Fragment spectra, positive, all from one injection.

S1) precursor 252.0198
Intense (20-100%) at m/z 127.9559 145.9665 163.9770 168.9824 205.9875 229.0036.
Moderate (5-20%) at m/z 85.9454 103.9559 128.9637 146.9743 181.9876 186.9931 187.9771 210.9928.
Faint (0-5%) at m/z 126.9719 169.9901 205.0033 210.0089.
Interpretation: Likely inorganic or metal-containing ion. Estimated probability 0.80. Elutes at 108 s. Energy setting: 35.

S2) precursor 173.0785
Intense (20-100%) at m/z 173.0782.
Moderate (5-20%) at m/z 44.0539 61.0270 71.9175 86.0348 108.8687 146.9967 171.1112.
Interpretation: Ion formula C6H14NaO4+; adduct and structure open. Another ion of the same compound would help confirm this. Elutes at 109 s. Energy setting: 35.

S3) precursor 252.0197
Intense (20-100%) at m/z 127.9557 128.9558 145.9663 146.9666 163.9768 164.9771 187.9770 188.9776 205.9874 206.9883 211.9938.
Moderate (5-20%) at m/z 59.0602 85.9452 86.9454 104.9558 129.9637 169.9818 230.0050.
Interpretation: Likely inorganic or metal-containing ion. Estimated probability 0.80. Elutes at 109 s. Energy setting: 35.

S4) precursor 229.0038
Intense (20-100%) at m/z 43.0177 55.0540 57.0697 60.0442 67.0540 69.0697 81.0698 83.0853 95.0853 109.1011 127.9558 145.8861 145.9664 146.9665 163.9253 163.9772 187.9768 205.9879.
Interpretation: Unknown. Elutes at 110 s. Energy setting: 35.

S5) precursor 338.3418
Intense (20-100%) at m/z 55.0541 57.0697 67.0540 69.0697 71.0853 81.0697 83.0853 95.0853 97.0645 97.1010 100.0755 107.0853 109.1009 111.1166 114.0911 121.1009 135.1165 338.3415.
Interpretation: C22H44NO+; most likely C22H43NO as [M+H]+. No structure assigned. Class: Fatty Acyls. Estimated probability 0.93. Elutes at 110 s. Energy setting: 35.
Peak assignments: 338.3415: C22H44NO+ (precursor) | 135.1165: C10H15+ | 121.1009: C9H13+ | 114.0911: C6H12NO+ | 111.1166: C8H15+ | 109.1009: C8H13+ | 107.0853: C8H11+ | 100.0755: C5H10NO+ | 97.1010: C7H13+ | 97.0645: C6H9O+ | 95.0853: C7H11+ | 83.0853: C6H11+ | 81.0697: C6H9+ | 71.0853: C5H11+ | 69.0697: C5H9+ | 67.0540: C5H7+ | 57.0697: C4H9+ | 55.0541: C4H7+

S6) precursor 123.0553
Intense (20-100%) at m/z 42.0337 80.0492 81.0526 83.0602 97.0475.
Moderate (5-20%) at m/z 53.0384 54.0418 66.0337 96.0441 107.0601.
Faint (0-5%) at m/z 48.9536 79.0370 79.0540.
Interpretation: Ion formula C6H7N2O+; adduct and structure open. Estimated probability 1.00. Elutes at 110 s. Energy setting: 35.
Peak assignments: 96.0441: C5H6NO+ | 80.0492: C5H6N+ | 66.0337: C4H4N+ | 53.0384: C4H5+ | 42.0337: C2H4N+

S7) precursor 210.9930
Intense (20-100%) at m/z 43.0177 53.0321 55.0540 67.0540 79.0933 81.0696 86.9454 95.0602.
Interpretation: Unknown. Elutes at 111 s. Energy setting: 35.

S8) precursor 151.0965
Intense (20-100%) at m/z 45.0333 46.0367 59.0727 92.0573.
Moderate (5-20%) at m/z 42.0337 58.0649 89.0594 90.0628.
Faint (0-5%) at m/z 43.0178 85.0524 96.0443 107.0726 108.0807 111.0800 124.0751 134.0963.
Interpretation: [M+H]+ of C6H14O4; best candidate, uncertain: Triethylene glycol, OCCOCCOCCO. Some main peaks are unassigned, so the spectrum may be mixed. Elutes at 112 s. Energy setting: 35.

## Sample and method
Source: Homo sapiens
Instrument: Thermo Orbitrap Fusion Lumos Tribrid
Study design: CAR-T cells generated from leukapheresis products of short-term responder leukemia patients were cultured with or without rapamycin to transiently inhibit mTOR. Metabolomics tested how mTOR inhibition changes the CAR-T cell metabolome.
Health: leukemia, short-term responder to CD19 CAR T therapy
Material: CAR-T cells
Method: HILIC positive mode
Treatment: rapamycin (mTOR inhibitor)
Run details: outcome: Short term responders
Data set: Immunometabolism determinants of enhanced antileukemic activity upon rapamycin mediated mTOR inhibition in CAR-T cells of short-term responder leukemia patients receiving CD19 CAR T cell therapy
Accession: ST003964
